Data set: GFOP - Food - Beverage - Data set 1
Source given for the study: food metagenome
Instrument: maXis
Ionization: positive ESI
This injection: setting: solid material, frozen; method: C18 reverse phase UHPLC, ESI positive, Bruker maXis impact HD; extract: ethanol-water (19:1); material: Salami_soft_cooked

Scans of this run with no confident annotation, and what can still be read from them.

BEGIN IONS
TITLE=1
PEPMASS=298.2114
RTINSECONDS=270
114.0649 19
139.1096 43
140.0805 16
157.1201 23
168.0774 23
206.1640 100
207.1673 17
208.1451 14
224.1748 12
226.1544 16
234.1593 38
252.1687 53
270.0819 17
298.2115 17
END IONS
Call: Ion C15H28N3O3+, likely [M+H]+ of C15H27N3O3; structure open.
Annotated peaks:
  m/z 298.2115 C15H28N3O3+ (precursor)
  m/z 252.1687 C13H22N3O2+ (loss of C2H6O)
  m/z 234.1593 C13H20N3O+ (loss of C2H8O2)
  m/z 226.1544 C11H20N3O2+ (loss of C4H8O)
  m/z 224.1748 C12H22N3O+ (loss of C3H6O2)
  m/z 206.1640 C12H20N3+ (loss of C3H8O3)
  m/z 140.0805 C6H10N3O+ (loss of C9H18O2)
  m/z 114.0649 C4H8N3O+ (loss of C11H20O2)

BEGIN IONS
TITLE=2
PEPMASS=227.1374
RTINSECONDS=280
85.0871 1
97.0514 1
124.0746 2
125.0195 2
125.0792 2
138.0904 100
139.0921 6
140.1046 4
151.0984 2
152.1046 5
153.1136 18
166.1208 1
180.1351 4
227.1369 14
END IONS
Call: Tentative formulas, best first: C11H19N2O3+ 0.46. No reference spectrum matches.

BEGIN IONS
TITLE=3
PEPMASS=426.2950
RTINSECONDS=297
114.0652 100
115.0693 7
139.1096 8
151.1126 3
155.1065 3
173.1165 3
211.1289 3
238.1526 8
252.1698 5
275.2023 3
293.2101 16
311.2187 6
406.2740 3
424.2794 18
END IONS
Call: Tentative formulas, best first: C22H40N3O5+ 0.61. If right, neutral C22H39N3O5, [M+H]+. Under C22H40N3O5+: peaks explained: 311.2187 C18H31O4+, 293.2101 C18H29O3+, 252.1698 C13H22N3O2+, 238.1526 C12H20N3O2+, 114.0652 C4H8N3O+. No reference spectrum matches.
